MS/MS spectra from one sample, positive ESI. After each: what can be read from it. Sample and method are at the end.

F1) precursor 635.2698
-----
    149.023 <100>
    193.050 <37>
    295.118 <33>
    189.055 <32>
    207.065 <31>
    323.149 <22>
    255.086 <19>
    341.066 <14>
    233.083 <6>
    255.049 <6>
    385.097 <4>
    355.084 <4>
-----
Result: Likely formula C32H42O13 ([M+H]+, ion C32H43O13+). This ion alone may not settle the call. (p = 0.75). RT 16.2 min.
Annotated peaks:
- 385.097 = C13H21O13+
- 341.066 = C18H13O7+
- 323.149 = C17H23O6+
- 295.118 = C15H19O6+
- 255.086 = C12H15O6+
- 207.065 = C11H11O4+
- 193.050 = C10H9O4+
- 189.055 = C11H9O3+
- 149.023 = C8H5O3+

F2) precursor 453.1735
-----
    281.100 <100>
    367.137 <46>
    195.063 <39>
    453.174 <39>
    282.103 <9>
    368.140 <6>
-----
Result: [M+Na]+ of C20H30O10; best candidate, uncertain: CC1CC(=O)OC(C)CC(=O)OC(C)CC(=O)OC(C)CC(=O)OC(C)CC(=O)O1. Likely class: Carboxylic acids and derivatives. (p = 0.51). RT 16.2 min.
Structure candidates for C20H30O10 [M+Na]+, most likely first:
- CC1CC(=O)OC(C)CC(=O)OC(C)CC(=O)OC(C)CC(=O)OC(C)CC(=O)O1: 51%
- CCC1OC(=O)C(CC)OC(=O)C(CC)OC(=O)C(CC)OC(=O)C(CC)OC1=O: 4%
- something else: 45%
Annotated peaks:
- 453.174 = precursor
- 367.137 = C16H24NaO8+ loss of C4H6O2
- 281.100 = C12H18NaO6+
- 195.063 = C8H12NaO4+

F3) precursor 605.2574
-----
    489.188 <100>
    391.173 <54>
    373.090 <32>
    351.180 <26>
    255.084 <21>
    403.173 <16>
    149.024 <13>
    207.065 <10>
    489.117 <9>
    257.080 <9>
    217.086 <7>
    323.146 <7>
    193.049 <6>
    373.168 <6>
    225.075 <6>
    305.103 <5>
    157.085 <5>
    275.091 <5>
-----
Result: Tentative composition C29H42NaO12+. (p = 0.64). RT 16.4 min.
Annotated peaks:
- 403.173 = C20H28NaO7+
- 391.173 = C19H28NaO7+
- 373.090 = C17H18NaO8+
- 351.180 = C19H27O6+
- 323.146 = C15H24NaO6+
- 305.103 = C16H17O6+
- 275.091 = C15H15O5+
- 257.080 = C15H13O4+
- 255.084 = C10H16NaO6+
- 225.075 = C11H13O5+
- 217.086 = C13H13O3+
- 207.065 = C11H11O4+
- 193.049 = C10H9O4+
- 149.024 = C8H5O3+

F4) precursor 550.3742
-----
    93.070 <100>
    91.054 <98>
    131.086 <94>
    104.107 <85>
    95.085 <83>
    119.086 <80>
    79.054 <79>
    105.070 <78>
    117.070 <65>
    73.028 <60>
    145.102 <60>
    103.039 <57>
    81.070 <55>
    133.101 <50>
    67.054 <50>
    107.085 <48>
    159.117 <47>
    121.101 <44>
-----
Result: Tentative composition C31H52NO7+. A better scan would help confirm this. (p = 0.75). RT 16.5 min.
Annotated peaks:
- 159.117 = C12H15+
- 145.102 = C11H13+
- 133.101 = C10H13+
- 131.086 = C10H11+
- 121.101 = C9H13+
- 119.086 = C9H11+
- 117.070 = C9H9+
- 107.085 = C8H11+
- 105.070 = C8H9+
- 104.107 = C5H14NO+
- 103.039 = C4H7O3+
- 95.085 = C7H11+
- 93.070 = C7H9+
- 91.054 = C7H7+
- 81.070 = C6H9+
- 79.054 = C6H7+
- 73.028 = C3H5O2+
- 67.054 = C5H7+

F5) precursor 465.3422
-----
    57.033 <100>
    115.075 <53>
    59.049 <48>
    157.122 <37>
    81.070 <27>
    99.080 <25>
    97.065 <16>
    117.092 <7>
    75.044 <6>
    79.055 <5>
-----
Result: Likely formula C24H48O8 ([M+H]+, ion C24H49O8+). Likely class: Organooxygen compounds. (p = 0.88). RT 16.6 min.
Structure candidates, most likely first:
- C=CCOCC(C)OCC(C)OCC(C)OCC(C)OCC(C)OCC(C)OCC(C)O as [M+H]+ (in silico): 16%
- PPG (8), CC(O)COC(C)COC(C)COC(C)COC(C)COC(C)COC(C)COC(C)CO as [M+H-H2O]+: 10%
- something else: 74%
Annotated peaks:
- 157.122 = C9H17O2+
- 117.092 = C6H13O2+
- 115.075 = C6H11O2+
- 99.080 = C6H11O+
- 97.065 = C6H9O+
- 81.070 = C6H9+
- 79.055 = C6H7+
- 75.044 = C3H7O2+
- 59.049 = C3H7O+
- 57.033 = C3H5O+

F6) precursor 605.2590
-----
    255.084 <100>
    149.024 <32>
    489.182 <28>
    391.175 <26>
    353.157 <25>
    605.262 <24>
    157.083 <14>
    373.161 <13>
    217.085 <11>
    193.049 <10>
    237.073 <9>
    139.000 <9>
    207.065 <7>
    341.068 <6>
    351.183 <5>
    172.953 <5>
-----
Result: Tentative composition C31H41O12+. A better scan would help confirm this. RT 16.7 min.

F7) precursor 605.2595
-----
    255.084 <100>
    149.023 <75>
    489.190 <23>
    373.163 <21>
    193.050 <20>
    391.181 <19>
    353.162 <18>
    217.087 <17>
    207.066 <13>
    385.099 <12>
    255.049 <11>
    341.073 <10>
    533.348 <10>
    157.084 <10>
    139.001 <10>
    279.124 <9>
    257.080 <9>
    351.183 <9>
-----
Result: Likely formula C31H40O12 ([M+H]+, ion C31H41O12+). A better scan would help confirm this. (p = 0.82). RT 16.7 min.
Annotated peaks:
- 489.190 = C29H29O7+
- 391.181 = C14H31O12+
- 257.080 = C15H13O4+
- 255.049 = C11H11O7+
- 217.087 = C13H13O3+
- 207.066 = C11H11O4+
- 193.050 = C10H9O4+
- 149.023 = C8H5O3+

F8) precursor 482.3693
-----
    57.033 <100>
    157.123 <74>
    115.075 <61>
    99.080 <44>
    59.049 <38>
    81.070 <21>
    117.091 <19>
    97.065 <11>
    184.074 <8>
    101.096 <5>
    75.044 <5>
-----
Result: Likely formula C24H48O8 ([M+NH4]+, ion C24H52NO8+). Likely class: Organooxygen compounds. (p = 0.89). RT 16.8 min.
Structure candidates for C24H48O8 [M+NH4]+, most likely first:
- C=CCOCC(C)OCC(C)OCC(C)OCC(C)OCC(C)OCC(C)OCC(C)O (in silico): 22%
- something else: 78%
Annotated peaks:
- 157.123 = C9H17O2+
- 117.091 = C6H13O2+
- 115.075 = C6H11O2+
- 101.096 = C6H13O+
- 99.080 = C6H11O+
- 97.065 = C6H9O+
- 81.070 = C6H9+
- 75.044 = C3H7O2+
- 59.049 = C3H7O+
- 57.033 = C3H5O+

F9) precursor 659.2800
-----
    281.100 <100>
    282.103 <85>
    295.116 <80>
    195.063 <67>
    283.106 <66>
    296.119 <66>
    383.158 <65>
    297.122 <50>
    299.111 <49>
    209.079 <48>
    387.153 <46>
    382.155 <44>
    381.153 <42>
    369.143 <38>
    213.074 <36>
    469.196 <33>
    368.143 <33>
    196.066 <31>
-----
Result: Tentative composition C29H46NaO15+. What was isolated is the M+2 isotope of that ion. (p = 0.68). RT 16.9 min.

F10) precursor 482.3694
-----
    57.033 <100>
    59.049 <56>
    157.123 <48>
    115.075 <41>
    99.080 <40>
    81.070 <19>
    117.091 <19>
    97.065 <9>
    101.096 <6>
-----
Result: Likely formula C24H48O8 ([M+NH4]+, ion C24H52NO8+). Likely class: Organooxygen compounds. (p = 0.89). RT 16.9 min.
Structure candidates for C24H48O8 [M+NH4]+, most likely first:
- C=CCOCC(C)OCC(C)OCC(C)OCC(C)OCC(C)OCC(C)OCC(C)O (in silico): 22%
- something else: 78%
Annotated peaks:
- 157.123 = C9H17O2+
- 117.091 = C6H13O2+
- 115.075 = C6H11O2+
- 101.096 = C6H13O+
- 99.080 = C6H11O+
- 97.065 = C6H9O+
- 81.070 = C6H9+
- 59.049 = C3H7O+
- 57.033 = C3H5O+

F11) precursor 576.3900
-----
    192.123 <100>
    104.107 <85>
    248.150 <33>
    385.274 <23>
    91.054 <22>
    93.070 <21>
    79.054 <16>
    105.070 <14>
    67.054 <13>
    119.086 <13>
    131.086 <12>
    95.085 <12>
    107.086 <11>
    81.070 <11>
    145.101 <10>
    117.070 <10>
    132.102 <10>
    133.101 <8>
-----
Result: Tentative composition C33H54NO7+. (p = 0.82). RT 17.1 min.
Annotated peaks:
- 385.274 = C25H37O3+
- 248.150 = C11H22NO5+
- 192.123 = C8H18NO4+
- 145.101 = C11H13+
- 133.101 = C10H13+
- 132.102 = C6H14NO2+
- 131.086 = C10H11+
- 119.086 = C9H11+
- 117.070 = C9H9+
- 107.086 = C8H11+
- 105.070 = C8H9+
- 104.107 = C5H14NO+
- 95.085 = C7H11+
- 93.070 = C7H9+
- 91.054 = C7H7+
- 81.070 = C6H9+
- 79.054 = C6H7+
- 67.054 = C5H7+

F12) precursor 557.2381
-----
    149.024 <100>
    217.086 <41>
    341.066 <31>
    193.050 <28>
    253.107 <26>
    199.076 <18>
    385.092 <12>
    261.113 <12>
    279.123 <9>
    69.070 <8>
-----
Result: Tentative composition C30H37O10+. (p = 0.57). RT 17.2 min.
Annotated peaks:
- 385.092 = C20H17O8+
- 341.066 = C18H13O7+
- 279.123 = C15H19O5+
- 261.113 = C15H17O4+
- 253.107 = C13H17O5+
- 217.086 = C13H13O3+
- 199.076 = C13H11O2+
- 193.050 = C10H9O4+
- 149.024 = C8H5O3+
- 69.070 = C5H9+

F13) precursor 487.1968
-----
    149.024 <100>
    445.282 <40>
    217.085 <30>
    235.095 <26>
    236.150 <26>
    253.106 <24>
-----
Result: The ion is C26H31O9+. A better scan would help confirm this. (p = 0.92). RT 17.4 min.
Annotated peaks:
- 253.106 = C13H17O5+
- 217.085 = C13H13O3+
- 149.024 = C8H5O3+

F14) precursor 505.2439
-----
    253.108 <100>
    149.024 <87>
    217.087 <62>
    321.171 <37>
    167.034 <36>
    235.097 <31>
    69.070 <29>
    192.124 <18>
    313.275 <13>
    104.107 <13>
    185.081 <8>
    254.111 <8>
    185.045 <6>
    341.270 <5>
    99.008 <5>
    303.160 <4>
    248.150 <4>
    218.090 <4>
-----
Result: Tentative composition C27H37O9+. (p = 0.64). RT 17.5 min.
Annotated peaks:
- 321.171 = C18H25O5+
- 303.160 = C18H23O4+
- 253.108 = C13H17O5+
- 235.097 = C13H15O4+
- 217.087 = C13H13O3+
- 185.081 = C9H13O4+
- 185.045 = C8H9O5+
- 167.034 = C8H7O4+
- 149.024 = C8H5O3+
- 99.008 = C4H3O3+
- 69.070 = C5H9+

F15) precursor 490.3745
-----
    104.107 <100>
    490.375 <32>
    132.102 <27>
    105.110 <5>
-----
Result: Likely LDGCC 16:0, CCCCCCCCCCCCCCCC(=O)OCC(O)COC(OCC[N+](C)(C)C)C(=O)[O-] or a close isomer (C26H51NO7, [M+H]+). (p = 0.84). RT 17.8 min.
Structure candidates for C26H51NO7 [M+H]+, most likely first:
- LDGCC 16:0, CCCCCCCCCCCCCCCC(=O)OCC(O)COC(OCC[N+](C)(C)C)C(=O)[O-]: 84%
- something else: 16%
Annotated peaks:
- 490.375 = precursor
- 132.102 = C6H14NO2+
- 104.107 = C5H14NO+

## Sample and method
Source given for the study: environmental samples
MS platform: Q Exactive
Preparation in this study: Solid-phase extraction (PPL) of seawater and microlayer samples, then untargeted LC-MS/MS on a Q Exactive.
Sample: setting: seaspray mesocosm; material: total organic matter; extract: solid-phase extraction (PPL)
Dataset: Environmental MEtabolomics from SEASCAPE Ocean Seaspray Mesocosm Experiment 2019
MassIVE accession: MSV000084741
